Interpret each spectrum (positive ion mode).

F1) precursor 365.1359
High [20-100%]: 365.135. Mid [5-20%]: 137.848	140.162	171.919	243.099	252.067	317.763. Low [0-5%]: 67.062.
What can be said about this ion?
Ion formula probably C20H22NaO5+. RT 18.9 min.

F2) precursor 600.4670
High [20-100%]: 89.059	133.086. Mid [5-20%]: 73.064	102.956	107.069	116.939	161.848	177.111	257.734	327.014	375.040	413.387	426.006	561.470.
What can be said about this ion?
[M+NH4]+ of C30H62O10; probably Polidocanol, CCCCCCCCCCCCOCCOCCOCCOCCOCCOCCOCCOCCOCCO or a near isomer. RT 19.1 min.
Candidates for C30H62O10 [M+NH4]+, with the chance of each: Polidocanol, CCCCCCCCCCCCOCCOCCOCCOCCOCCOCCOCCOCCOCCO (0.79); something else (0.21)
Annotated peaks: 133.086 C6H13O3+; 107.069 C4H11O3+; 89.059 C4H9O2+; 73.064 C4H9O+

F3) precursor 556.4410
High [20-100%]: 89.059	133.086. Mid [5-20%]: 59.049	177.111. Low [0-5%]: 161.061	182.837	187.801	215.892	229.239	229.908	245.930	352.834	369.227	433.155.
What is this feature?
[M+NH4]+ of C28H58O9; probably Octaethylene glycol monododecyl ether, CCCCCCCCCCCCOCCOCCOCCOCCOCCOCCOCCOCCO or a near isomer. RT 19.1 min.
Candidates for C28H58O9 [M+NH4]+, with the chance of each: Octaethylene glycol monododecyl ether, CCCCCCCCCCCCOCCOCCOCCOCCOCCOCCOCCOCCO (0.75); something else (0.25)
Annotated peaks: 177.111 C8H17O4+; 133.086 C6H13O3+; 89.059 C4H9O2+; 59.049 C3H7O+

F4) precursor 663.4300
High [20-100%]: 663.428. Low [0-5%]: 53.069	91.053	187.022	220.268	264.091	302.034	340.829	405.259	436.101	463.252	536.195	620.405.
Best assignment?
Ion formula probably C32H64NaO12+. This ion alone may not settle the call. RT 19.1 min.

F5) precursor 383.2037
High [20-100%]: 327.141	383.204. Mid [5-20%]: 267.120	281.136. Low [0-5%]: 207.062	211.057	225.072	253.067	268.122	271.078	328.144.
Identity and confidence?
Likely Tributyl citrate, CCCCOC(=O)CC(O)(CC(=O)OCCCC)C(=O)OCCCC (C18H32O7, [M+Na]+). RT 19.2 min.
Candidates for C18H32O7 [M+Na]+, with the chance of each: Tributyl citrate, CCCCOC(=O)CC(O)(CC(=O)OCCCC)C(=O)OCCCC (0.88); tris(2-methylpropyl) 2-hydroxypropane-1,2,3-tricarboxylate, CC(C)COC(=O)CC(O)(CC(=O)OCC(C)C)C(=O)OCC(C)C (0.06); something else (0.06)
Annotated peaks: 383.204 C18H32NaO7+ precursor; 327.141 C14H24NaO7+ loss of C4H8; 281.136 C13H22NaO5+; 271.078 C10H16NaO7+; 267.120 C12H20NaO5+; 225.072 C9H14NaO5+; 207.062 C9H12NaO4+

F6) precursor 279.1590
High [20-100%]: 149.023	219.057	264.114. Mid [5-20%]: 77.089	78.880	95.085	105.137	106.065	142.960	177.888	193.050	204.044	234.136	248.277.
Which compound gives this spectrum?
Likely formula C16H22O4 ([M+H]+, ion C16H23O4+). RT 19.3 min.

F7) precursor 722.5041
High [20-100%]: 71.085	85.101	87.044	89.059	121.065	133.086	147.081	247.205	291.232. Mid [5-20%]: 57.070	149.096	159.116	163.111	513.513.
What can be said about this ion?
[M+NH4]+ of C37H68O12; a weak lead is CCCCCCCCCc1ccc(OCCOCCOCCOCCOCCOCCOCCOCCOCCOCCOCCO)cc1 or something close to it. Class: Phenol ethers. RT 19.3 min.
Candidates for C37H68O12 [M+NH4]+, with the chance of each: CCCCCCCCCc1ccc(OCCOCCOCCOCCOCCOCCOCCOCCOCCOCCOCCO)cc1 (0.37); CCCCCCC(C)(C)c1ccc(OCCOCCOCCOCCOCCOCCOCCOCCOCCOCCOCCO)cc1 (0.11); CCC(C)CCC(CC)c1ccc(OCCOCCOCCOCCOCCOCCOCCOCCOCCOCCOCCO)cc1 (0.06); something else (0.46)
Annotated peaks: 291.232 C19H31O2+; 247.205 C17H27O+; 163.111 C11H15O+; 159.116 C12H15+; 149.096 C10H13O+; 147.081 C10H11O+; 133.086 C6H13O3+; 121.065 C8H9O+; 89.059 C4H9O2+; 87.044 C4H7O2+; 85.101 C6H13+; 71.085 C5H11+; 57.070 C4H9+

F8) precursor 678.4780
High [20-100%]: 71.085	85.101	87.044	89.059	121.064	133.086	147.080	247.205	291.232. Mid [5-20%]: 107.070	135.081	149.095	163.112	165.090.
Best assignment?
[M+NH4]+ of C35H64O11; a weak lead is CC(C)CCCCCCc1ccc(OCCOCCOCCOCCOCCOCCOCCOCCOCCOCCO)cc1 or something close to it. RT 19.4 min.
Candidates for C35H64O11 [M+NH4]+, with the chance of each: CCCCCCCCCc1ccc(OCCOCCOCCOCCOCCOCCOCCOCCOCCOCCO)cc1 (0.29); CCCCCCC(C)(C)c1ccc(OCCOCCOCCOCCOCCOCCOCCOCCOCCOCCO)cc1 (0.14); CC(C)C(C)CC(C)(C)c1ccc(OCCOCCOCCOCCOCCOCCOCCOCCOCCOCCO)cc1 (0.06); CC(C)CCCCCCc1ccc(OCCOCCOCCOCCOCCOCCOCCOCCOCCOCCO)cc1 (0.03); something else (0.48)
Annotated peaks: 291.232 C19H31O2+; 247.205 C17H27O+; 165.090 C10H13O2+; 163.112 C11H15O+; 149.095 C10H13O+; 147.080 C10H11O+; 135.081 C9H11O+; 133.086 C6H13O3+; 121.064 C8H9O+; 107.070 C4H11O3+; 89.059 C4H9O2+; 87.044 C4H7O2+; 85.101 C6H13+; 71.085 C5H11+

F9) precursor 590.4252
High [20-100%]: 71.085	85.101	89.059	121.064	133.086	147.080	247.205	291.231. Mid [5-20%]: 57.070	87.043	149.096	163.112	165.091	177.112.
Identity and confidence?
[M+NH4]+ of C31H56O9; a weak lead is CCCCCCCCCc1ccc(OCCOCCOCCOCCOCCOCCOCCOCCO)cc1 or something close to it. Class: Phenol ethers. RT 19.4 min.
Candidates for C31H56O9 [M+NH4]+, with the chance of each: CCCCCCCCCc1ccc(OCCOCCOCCOCCOCCOCCOCCOCCO)cc1 (0.30); CCCCCCC(C)(C)c1ccc(OCCOCCOCCOCCOCCOCCOCCOCCO)cc1 (0.20); something else (0.50)
Annotated peaks: 291.231 C19H31O2+; 247.205 C17H27O+; 165.091 C10H13O2+; 163.112 C11H15O+; 149.096 C10H13O+; 147.080 C10H11O+; 121.064 C8H9O+; 87.043 C4H7O2+; 85.101 C6H13+; 71.085 C5H11+; 57.070 C4H9+

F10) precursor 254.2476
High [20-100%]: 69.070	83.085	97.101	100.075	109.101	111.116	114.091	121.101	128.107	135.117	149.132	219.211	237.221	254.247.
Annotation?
Likely formula C16H31NO ([M+H]+, ion C16H32NO+). RT 19.6 min.
Annotated peaks: 254.247 C16H32NO+ precursor; 237.221 C16H29O+ loss of NH3; 219.211 C16H27+ loss of H2O + NH3; 135.117 C10H15+; 128.107 C7H14NO+; 121.101 C9H13+; 114.091 C6H12NO+; 111.116 C8H15+; 109.101 C8H13+; 100.075 C5H10NO+; 97.101 C7H13+; 83.085 C6H11+; 69.070 C5H9+

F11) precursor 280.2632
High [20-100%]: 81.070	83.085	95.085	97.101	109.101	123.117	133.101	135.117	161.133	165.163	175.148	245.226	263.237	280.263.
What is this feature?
Probably FA 18:2 amide, C18H33NO, as [M+H]+. RT 20.0 min.
Annotated peaks: 280.263 C18H34NO+ precursor; 263.237 C18H31O+ loss of NH3; 245.226 C18H29+ loss of H2O + NH3; 165.163 C12H21+; 135.117 C10H15+; 133.101 C10H13+; 123.117 C9H15+; 109.101 C8H13+; 97.101 C7H13+; 95.085 C7H11+; 83.085 C6H11+; 81.070 C6H9+

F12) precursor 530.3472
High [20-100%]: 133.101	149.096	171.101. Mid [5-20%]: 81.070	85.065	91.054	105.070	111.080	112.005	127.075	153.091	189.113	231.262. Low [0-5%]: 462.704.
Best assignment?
Likely formula C31H44O6 ([M+NH4]+, ion C31H48NO6+). RT 20.1 min.
Annotated peaks: 171.101 C9H15O3+; 153.091 C9H13O2+; 149.096 C10H13O+; 133.101 C10H13+; 127.075 C7H11O2+; 111.080 C7H11O+; 105.070 C8H9+; 91.054 C7H7+; 85.065 C5H9O+; 81.070 C6H9+

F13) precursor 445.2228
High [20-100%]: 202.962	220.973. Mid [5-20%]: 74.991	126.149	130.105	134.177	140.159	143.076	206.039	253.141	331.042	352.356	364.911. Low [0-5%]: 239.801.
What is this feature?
Likely formula C20H38O7S ([M+Na]+, ion C20H38NaO7S+). Class: Fatty Acyls. RT 20.1 min.
Candidates for C20H38O7S [M+Na]+, with the chance of each: Docusate, CCCCC(CC)COC(=O)CC(C(=O)OCC(CC)CCCC)S(=O)(=O)O (0.39); CCC(C)CCC(C)OC(=O)CC(C(=O)OC(C)CCC(C)CC)S(=O)(=O)O (0.05); CCCCCC(C)(C)OC(=O)CC(C(=O)OC(C)(C)CCCCC)S(=O)(=O)O (0.04); 4-hexadecoxy-4-oxo-3-sulfobutanoic acid, CCCCCCCCCCCCCCCCOC(=O)C(CC(=O)O)S(=O)(=O)O (0.04); CCCCC(C)(CC)OC(=O)CC(C(=O)OC(C)(CC)CCCC)S(=O)(=O)O (0.03); something else (0.45)
Annotated peaks: 253.141 C12H22NaO4+; 220.973 C4H6NaO7S+; 202.962 C4H4NaO6S+; 74.991 C2H3OS+

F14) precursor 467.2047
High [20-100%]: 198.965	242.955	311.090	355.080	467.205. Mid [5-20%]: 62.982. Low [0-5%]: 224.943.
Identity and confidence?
Ranked ion formulas (unconfirmed): C19H35N2O9S+ 0.21. RT 20.2 min.

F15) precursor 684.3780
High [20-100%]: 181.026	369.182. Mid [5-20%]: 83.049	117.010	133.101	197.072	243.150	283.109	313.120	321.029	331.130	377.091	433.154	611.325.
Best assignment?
Ranked ion formulas (unconfirmed): C35H60NO8P2+ 0.34. Small ions: 133.101 C10H13+, 83.049 C5H7O+. RT 20.3 min.

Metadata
Source given for the study: environmental samples
MS platform: Q Exactive
Preparation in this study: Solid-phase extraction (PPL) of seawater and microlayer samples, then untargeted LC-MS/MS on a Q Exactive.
Sample: material: sea surface microlayer; setting: seaspray mesocosm; extract: solid-phase extraction (PPL)
Project: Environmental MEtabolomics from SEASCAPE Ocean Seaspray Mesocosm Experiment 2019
